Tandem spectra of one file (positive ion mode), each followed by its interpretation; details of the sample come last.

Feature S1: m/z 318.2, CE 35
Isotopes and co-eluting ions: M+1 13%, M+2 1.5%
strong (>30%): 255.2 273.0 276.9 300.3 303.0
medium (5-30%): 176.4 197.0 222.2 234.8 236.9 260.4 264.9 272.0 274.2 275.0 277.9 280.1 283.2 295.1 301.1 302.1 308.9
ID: Tentative composition C15H28NO6+. This spectrum alone may not be enough to confirm it. It comes off at 1338 s.

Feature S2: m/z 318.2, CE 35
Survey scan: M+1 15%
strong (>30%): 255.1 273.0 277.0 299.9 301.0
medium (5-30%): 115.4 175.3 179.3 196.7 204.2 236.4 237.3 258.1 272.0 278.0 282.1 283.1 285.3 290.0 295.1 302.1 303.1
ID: Tentative composition C15H28NO6+. This spectrum alone may not be enough to confirm it. It comes off at 1341 s.

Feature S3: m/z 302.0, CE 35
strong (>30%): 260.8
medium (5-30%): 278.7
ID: Likely inorganic or metal-containing ion. A better scan would help confirm this. (p = 0.78). It comes off at 1377 s.

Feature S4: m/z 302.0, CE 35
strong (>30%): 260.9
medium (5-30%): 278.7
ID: Likely inorganic or metal-containing ion. A better scan would help confirm this. (p = 0.78). It comes off at 1380 s.

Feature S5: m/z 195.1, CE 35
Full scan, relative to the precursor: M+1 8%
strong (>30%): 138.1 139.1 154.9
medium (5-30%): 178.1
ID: Tentative composition C8H11N4O2+. This spectrum alone may not be enough to confirm it. It comes off at 1385 s.

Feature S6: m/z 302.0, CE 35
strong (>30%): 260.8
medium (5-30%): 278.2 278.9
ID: Likely inorganic or metal-containing ion. A better scan would help confirm this. (p = 0.78). It comes off at 1385 s.

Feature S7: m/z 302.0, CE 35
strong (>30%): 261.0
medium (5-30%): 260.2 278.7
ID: Likely inorganic or metal-containing ion. A better scan would help confirm this. (p = 0.78). It comes off at 1390 s.

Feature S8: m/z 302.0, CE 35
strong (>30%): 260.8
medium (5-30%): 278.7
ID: Likely inorganic or metal-containing ion. A better scan would help confirm this. (p = 0.78). It comes off at 1395 s.

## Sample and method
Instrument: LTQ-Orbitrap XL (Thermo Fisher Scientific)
Run details: a blank or control run
Title: Physcomitrella patens metabolite analysis using stable isotopes
